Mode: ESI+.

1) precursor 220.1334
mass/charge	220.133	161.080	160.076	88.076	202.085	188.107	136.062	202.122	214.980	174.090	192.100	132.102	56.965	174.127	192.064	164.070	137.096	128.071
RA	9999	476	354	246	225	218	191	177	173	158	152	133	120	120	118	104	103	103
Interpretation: Best ion formula, uncertain: C13H18NO2+. tR 2.2 min.
Assigned peaks: 220.133 = C13H18NO2+ (precursor); 188.107 = C12H14NO+ (CH4O lost); 164.070 = C9H10NO2+ (C4H8 lost); 160.076 = C10H10NO+ (C3H8O lost); 137.096 = C9H13O+ (C4H5NO lost); 132.102 = C6H14NO2+ (C7H4 lost); 128.071 = C6H10NO2+ (C7H8 lost); 88.076 = C4H10NO+

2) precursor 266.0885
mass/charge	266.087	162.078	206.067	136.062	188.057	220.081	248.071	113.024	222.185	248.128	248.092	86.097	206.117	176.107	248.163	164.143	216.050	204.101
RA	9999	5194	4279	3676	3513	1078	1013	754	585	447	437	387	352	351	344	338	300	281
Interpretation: Precursor loses C2H4O2 to 206.067. By mass alone: 162.078 C7H8N5+, 136.062 C5H6N5+, 113.024 C5H5O3+, 86.097 C5H12N+. Commonly read as 136.062 (protonated adenine), though other structures fit. No confident formula. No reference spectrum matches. tR 2.2 min.

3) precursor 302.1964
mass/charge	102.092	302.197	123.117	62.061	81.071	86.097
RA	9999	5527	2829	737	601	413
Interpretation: Tentatively CC1(C)CC(OC(=O)CCC(=O)O)CC(C)(C)N1CCO or a related isomer (C15H27NO5, [M+H]+). tR 2.3 min.
Assigned peaks: 302.197 = C15H28NO5+ (precursor); 123.117 = C9H15+; 102.092 = C5H12NO+; 86.097 = C5H12N+; 81.071 = C6H9+; 62.061 = C2H8NO+
Possible structures for C15H27NO5 [M+H]+ (probability): CC1(C)CC(OC(=O)CCC(=O)O)CC(C)(C)N1CCO (0.41); none of these (0.59)

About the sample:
Source given for the study: environmental samples
Study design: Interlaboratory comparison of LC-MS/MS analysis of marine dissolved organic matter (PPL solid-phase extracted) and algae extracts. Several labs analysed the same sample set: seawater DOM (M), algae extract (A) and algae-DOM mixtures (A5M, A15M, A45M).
Run details: method: laboratory 7; material: algae extract 5% in marine DOM; extract: PPL solid-phase extraction
Study: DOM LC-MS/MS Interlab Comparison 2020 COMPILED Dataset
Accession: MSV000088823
